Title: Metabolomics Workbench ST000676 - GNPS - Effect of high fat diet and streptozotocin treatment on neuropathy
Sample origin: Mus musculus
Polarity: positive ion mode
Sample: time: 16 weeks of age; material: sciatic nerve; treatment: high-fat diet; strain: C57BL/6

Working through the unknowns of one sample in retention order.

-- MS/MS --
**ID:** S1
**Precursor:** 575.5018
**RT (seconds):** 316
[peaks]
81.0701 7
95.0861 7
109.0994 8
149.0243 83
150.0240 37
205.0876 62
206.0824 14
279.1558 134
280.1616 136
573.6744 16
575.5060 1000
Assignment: Low-mass fragments fit 95.0861 C7H11+, 81.0701 C6H9+.

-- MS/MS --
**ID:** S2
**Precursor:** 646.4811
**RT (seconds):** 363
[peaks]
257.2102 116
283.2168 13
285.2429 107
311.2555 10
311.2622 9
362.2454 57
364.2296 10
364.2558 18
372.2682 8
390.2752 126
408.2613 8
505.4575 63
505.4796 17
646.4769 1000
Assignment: Tentatively the lipid PE O-30:2 (C35H68NO7P, [M+H]+).
Peak formulas, by exact mass: 257.2102: C15H29O3+ | 285.2429: C17H33O3+ | 311.2555: C19H35O3+ | 362.2454: C18H37NO4P+ | 390.2752: C20H41NO4P+ | 505.4575: C33H61O3+ | 646.4769: precursor

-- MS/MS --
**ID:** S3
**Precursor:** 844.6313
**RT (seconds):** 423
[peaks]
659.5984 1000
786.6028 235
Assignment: Probably HexCer 42:4;O3, C48H87NO9, as [M+Na]+. This ion alone may not settle the call.
Peak formulas, by exact mass: 659.5984: C43H79O4+ | 786.6028: C48H82O8+•

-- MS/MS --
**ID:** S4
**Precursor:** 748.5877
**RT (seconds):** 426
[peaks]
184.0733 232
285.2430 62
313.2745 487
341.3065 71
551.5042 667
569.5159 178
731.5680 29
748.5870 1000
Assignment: Candidate ion formulas, none certain: C41H83NO8P+ (92% of fragment height); C48H78NO5+ (92% of fragment height).

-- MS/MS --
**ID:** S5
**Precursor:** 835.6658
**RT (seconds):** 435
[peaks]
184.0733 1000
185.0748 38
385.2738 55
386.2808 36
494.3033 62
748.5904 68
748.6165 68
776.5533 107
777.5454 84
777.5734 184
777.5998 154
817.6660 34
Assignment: Best ion formula, uncertain: C49H92N2O6P+.
Peak formulas, by exact mass: 184.0733: C5H15NO4P+ | 494.3033: C27H45NO5P+ | 777.5998: C46H84NO6P+•

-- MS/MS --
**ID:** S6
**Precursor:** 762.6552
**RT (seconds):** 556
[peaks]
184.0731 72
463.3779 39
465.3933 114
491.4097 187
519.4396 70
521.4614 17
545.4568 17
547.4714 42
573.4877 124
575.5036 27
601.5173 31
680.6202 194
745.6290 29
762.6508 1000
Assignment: Losses from the precursor: NH3 to 745.6290. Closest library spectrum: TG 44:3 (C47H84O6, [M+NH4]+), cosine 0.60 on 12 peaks; too weak to name it.

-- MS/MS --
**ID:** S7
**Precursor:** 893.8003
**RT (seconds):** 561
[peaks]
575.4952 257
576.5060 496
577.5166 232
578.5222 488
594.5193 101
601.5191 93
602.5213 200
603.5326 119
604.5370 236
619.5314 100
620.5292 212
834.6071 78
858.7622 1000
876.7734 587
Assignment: Best ion formula, uncertain: C55H106NO7+.

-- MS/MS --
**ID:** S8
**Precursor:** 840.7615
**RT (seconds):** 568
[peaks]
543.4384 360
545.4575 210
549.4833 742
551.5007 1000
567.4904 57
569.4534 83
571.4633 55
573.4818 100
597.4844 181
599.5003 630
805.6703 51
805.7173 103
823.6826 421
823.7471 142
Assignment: Best ion formula, uncertain: C51H102NO7+. This scan alone may not settle the call.

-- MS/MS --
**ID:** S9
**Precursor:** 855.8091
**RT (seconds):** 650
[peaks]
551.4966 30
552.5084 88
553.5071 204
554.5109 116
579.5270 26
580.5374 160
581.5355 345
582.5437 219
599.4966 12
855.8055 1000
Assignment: Best ion formula, uncertain: C52H107N2O6+. This ion alone may not settle the call.
Peak formulas, by exact mass: 554.5109: C34H68NO4+ | 582.5437: C36H72NO4+ | 855.8055: precursor

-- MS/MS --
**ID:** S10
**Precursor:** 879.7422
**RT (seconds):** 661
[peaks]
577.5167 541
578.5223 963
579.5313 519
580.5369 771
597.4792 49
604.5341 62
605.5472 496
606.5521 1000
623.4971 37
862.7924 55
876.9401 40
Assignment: Best ion formula, uncertain: C57H99O6+. This ion alone may not settle the call.
Peak formulas, by exact mass: 577.5167: C37H69O4+ | 579.5313: C37H71O4+ | 605.5472: C39H73O4+
